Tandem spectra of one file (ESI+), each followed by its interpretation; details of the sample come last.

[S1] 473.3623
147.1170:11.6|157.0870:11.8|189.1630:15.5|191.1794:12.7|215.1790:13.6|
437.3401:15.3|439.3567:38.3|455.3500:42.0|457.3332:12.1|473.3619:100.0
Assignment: Tentative composition C30H49O4+. A better scan would help confirm this. Retention time: 451 s.
Peak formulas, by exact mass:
473.3619 C30H49O4+ (precursor)
457.3332 C29H45O4+ (loss of CH4)
455.3500 C30H47O3+ (loss of H2O)
437.3401 C30H45O2+ (loss of 2 H2O)
215.1790 C16H23+
157.0870 C8H13O3+
147.1170 C11H15+

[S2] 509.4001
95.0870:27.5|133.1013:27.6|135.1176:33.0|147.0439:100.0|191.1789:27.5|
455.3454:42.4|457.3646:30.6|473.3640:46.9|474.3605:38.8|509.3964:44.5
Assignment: Mass differences fit H2O + NH3 to 474.3605. Low-mass fragments fit 95.0870 C7H11+. No confident formula. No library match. Retention time: 453 s.

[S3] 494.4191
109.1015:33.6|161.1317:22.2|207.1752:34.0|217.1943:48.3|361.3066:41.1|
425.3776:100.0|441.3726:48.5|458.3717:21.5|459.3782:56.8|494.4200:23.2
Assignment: Likely formula C30H52O4 ([M+NH4]+, ion C30H56NO4+). Likely class: Prenol lipids. Retention time: 455 s.
Peak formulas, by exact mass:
494.4200 C30H56NO4+ (precursor)
459.3782 C30H51O3+ (loss of H2O + NH3)
441.3726 C30H49O2+ (loss of 2 H2O + NH3)
361.3066 C24H41O2+
217.1943 C16H25+
207.1752 C14H23O+
109.1015 C8H13+

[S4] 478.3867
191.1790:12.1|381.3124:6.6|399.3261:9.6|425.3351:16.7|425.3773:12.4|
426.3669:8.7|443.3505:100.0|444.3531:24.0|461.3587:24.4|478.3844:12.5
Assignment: Likely formula C29H48O4 ([M+NH4]+, ion C29H52NO4+). Retention time: 457 s.
Peak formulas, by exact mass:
478.3844 C29H52NO4+ (precursor)
461.3587 C29H49O4+ (loss of NH3)
443.3505 C29H47O3+ (loss of H2O + NH3)
399.3261 C27H43O2+ (loss of C2H9NO2)
381.3124 C27H41O+ (loss of C2H11NO3)

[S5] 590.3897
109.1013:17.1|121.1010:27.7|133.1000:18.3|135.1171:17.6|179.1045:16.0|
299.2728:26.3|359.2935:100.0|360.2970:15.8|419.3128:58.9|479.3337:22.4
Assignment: No confident formula. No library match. Retention time: 459 s.

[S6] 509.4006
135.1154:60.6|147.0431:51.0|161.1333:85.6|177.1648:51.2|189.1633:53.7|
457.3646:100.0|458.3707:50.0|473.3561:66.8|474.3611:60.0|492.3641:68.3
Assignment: Mass differences fit H2O + NH3 to 474.3611. No confident formula. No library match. Retention time: 459 s.

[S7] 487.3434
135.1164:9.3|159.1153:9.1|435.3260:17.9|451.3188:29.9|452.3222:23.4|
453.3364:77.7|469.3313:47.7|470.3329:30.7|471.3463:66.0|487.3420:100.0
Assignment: The ion is C30H47O5+. Retention time: 461 s.

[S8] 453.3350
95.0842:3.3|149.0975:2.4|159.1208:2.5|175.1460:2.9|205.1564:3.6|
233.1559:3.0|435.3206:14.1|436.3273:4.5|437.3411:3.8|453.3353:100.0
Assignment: Tentative composition C30H45O3+. Retention time: 461 s.
Peak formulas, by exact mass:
453.3353 C30H45O3+ (precursor)
435.3206 C30H43O2+ (loss of H2O)
233.1559 C15H21O2+
205.1564 C14H21O+
175.1460 C13H19+
149.0975 C10H13O+
95.0842 C7H11+

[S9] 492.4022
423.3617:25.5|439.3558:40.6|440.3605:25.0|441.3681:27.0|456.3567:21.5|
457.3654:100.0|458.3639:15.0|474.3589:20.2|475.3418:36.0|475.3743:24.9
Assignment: Likely formula C30H50O4 ([M+NH4]+, ion C30H54NO4+). A better scan would help confirm this. Retention time: 461 s.
Possible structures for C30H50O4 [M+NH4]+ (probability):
17% eichlerianic acid, C=C(C)C1CCC2(C)C(CCC3C(C4(C)CCC(C(C)(C)O)O4)CCC32C)C1(C)CCC(=O)O
83% something else
Peak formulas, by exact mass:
475.3743 C30H51O4+ (loss of NH3)
458.3639 C29H48NO3+ (loss of CH6O)
457.3654 C30H49O3+ (loss of H2O + NH3)
439.3558 C30H47O2+ (loss of 2 H2O + NH3)

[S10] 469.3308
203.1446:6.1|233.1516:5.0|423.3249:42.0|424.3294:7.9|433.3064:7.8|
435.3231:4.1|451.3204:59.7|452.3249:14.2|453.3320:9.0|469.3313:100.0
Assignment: Likely formula C30H44O4 ([M+H]+, ion C30H45O4+). Retention time: 462 s.
Possible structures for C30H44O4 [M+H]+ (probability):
15% Ganoderic acid dm, CC(=CCCC(C)C1CCC2(C)C3=C(CCC12C)C1(C)CCC(=O)C(C)(C)C1CC3=O)C(=O)O
6% 3-oxoglycyrrhetinic acid, CC1(C(=O)O)CCC2(C)CCC3(C)C(=CC(=O)C4C5(C)CCC(=O)C(C)(C)C5CCC43C)C2C1
79% something else
Peak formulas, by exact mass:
469.3313 C30H45O4+ (precursor)
451.3204 C30H43O3+ (loss of H2O)
433.3064 C30H41O2+ (loss of 2 H2O)
423.3249 C29H43O2+ (loss of CH2O2)
233.1516 C15H21O2+
203.1446 C14H19O+

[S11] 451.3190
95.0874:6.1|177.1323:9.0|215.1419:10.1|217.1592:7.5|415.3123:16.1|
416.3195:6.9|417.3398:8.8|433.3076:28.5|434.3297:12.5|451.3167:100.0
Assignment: Tentative composition C30H43O3+. Retention time: 463 s.

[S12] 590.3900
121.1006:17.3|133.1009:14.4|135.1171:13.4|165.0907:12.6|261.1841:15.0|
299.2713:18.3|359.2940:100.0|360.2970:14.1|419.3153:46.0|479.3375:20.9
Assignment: No confident formula. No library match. Retention time: 463 s.

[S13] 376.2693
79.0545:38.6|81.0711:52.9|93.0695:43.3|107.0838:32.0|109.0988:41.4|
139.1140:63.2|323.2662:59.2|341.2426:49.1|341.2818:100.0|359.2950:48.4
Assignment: Low-mass fragments fit 81.0711 C6H9+. No confident formula. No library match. Retention time: 464 s.

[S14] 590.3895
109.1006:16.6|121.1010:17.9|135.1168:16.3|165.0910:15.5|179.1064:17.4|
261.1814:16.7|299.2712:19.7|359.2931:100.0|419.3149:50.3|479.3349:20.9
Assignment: No confident formula. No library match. Retention time: 464 s.

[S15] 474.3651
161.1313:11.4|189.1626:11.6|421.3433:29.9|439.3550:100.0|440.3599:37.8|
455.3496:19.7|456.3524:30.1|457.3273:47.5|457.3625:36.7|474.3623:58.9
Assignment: Tentative composition C30H49O4+. What was isolated is the M+1 isotope of that ion. Retention time: 466 s.

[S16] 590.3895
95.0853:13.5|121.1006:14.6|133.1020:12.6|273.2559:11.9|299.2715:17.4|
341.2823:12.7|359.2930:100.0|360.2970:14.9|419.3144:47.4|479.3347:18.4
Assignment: No confident formula. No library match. Retention time: 468 s.

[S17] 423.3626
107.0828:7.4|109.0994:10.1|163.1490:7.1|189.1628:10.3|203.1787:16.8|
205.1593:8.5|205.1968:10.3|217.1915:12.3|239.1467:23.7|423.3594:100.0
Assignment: Tentative composition C30H47O+. Retention time: 470 s.
Peak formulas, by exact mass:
423.3594 C30H47O+ (precursor)
205.1968 C15H25+
205.1593 C14H21O+
109.0994 C8H13+

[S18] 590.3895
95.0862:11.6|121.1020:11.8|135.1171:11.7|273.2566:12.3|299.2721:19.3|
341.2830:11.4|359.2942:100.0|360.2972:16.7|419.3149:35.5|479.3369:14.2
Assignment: Low-mass fragments fit 95.0862 C7H11+. No confident formula. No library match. Retention time: 470 s.

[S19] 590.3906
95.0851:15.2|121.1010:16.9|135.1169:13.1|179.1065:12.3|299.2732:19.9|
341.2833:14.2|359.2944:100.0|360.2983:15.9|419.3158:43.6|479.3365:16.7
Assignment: No confident formula. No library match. Retention time: 471 s.

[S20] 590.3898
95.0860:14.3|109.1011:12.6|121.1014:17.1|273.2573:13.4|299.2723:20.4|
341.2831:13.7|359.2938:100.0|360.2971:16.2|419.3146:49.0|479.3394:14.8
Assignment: Low-mass fragments fit 95.0860 C7H11+. No confident formula. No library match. Retention time: 472 s.

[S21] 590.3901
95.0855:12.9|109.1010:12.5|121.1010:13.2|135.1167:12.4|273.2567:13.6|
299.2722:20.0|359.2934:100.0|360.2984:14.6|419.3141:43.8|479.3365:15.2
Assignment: No confident formula. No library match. Retention time: 472 s.

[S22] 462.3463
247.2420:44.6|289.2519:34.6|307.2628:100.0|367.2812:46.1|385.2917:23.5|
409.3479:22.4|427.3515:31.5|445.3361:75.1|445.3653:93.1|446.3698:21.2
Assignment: No confident formula. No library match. Retention time: 473 s.

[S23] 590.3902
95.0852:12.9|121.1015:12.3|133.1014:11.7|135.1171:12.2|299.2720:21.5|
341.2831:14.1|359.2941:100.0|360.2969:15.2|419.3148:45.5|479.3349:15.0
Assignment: Low-mass fragments fit 133.1014 C10H13+. No confident formula. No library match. Retention time: 473 s.

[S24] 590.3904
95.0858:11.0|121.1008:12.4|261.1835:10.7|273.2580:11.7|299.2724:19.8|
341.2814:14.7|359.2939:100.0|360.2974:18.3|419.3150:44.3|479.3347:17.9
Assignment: No confident formula. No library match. Retention time: 475 s.

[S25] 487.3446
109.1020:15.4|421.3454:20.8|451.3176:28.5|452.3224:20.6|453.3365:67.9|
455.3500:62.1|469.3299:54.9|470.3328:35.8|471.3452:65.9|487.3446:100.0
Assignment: The ion is C30H47O5+. Retention time: 475 s.
Peak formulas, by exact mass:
487.3446 C30H47O5+ (precursor)
469.3299 C30H45O4+ (loss of H2O)
451.3176 C30H43O3+ (loss of 2 H2O)
109.1020 C8H13+

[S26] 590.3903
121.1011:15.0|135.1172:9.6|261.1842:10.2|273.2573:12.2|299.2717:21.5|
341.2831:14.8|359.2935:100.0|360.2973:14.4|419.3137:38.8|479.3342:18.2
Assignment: No confident formula. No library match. Retention time: 476 s.

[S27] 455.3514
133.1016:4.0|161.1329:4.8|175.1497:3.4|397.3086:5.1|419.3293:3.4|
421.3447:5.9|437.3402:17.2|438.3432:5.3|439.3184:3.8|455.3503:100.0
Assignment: Likely formula C30H46O3 ([M+H]+, ion C30H47O3+). Retention time: 477 s.
Peak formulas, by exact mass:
455.3503 C30H47O3+ (precursor)
439.3184 C29H43O3+ (loss of CH4)
437.3402 C30H45O2+ (loss of H2O)
419.3293 C30H43O+ (loss of 2 H2O)
397.3086 C27H41O2+ (loss of C3H6O)
175.1497 C13H19+
133.1016 C10H13+

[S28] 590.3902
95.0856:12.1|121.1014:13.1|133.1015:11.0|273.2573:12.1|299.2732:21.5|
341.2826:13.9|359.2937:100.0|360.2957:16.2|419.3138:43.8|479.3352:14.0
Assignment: No confident formula. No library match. Retention time: 477 s.

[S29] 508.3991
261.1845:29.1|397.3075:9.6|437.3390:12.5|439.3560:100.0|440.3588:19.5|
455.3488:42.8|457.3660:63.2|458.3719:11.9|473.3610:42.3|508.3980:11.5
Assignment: Likely formula C30H50O5 ([M+NH4]+, ion C30H54NO5+). Retention time: 478 s.

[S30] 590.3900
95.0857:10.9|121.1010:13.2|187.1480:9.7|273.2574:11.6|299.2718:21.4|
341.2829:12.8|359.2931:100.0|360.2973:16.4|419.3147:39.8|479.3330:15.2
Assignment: No confident formula. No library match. Retention time: 481 s.

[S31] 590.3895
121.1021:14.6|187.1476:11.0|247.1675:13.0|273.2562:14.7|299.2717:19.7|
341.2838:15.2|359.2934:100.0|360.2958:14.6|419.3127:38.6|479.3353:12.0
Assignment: No confident formula. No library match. Retention time: 485 s.

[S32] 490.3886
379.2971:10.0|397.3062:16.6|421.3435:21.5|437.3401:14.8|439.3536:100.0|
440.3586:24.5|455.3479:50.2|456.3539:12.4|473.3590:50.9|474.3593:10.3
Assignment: The ion is C30H52NO4+. Retention time: 492 s.

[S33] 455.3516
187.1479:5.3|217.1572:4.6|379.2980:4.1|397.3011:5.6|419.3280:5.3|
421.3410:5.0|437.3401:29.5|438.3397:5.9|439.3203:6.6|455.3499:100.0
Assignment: Likely formula C30H46O3 ([M+H]+, ion C30H47O3+). Retention time: 492 s.
Peak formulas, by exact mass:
455.3499 C30H47O3+ (precursor)
439.3203 C29H43O3+ (loss of CH4)
437.3401 C30H45O2+ (loss of H2O)
419.3280 C30H43O+ (loss of 2 H2O)
379.2980 C27H39O+ (loss of C3H8O2)
217.1572 C15H21O+
187.1479 C14H19+

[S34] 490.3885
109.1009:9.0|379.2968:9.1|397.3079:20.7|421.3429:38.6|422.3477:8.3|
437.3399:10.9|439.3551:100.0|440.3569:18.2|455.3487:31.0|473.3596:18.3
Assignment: Likely formula C30H48O4 ([M+NH4]+, ion C30H52NO4+). Retention time: 494 s.

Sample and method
Organism or sample type: Euphorbia fiherenensis
Mass spectrometer: Maxis II q-TOF
Preparation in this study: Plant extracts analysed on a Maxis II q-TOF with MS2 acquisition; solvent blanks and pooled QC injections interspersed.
Dataset: Various plant parts
Tags: Euphorbia, LC-MS
Repository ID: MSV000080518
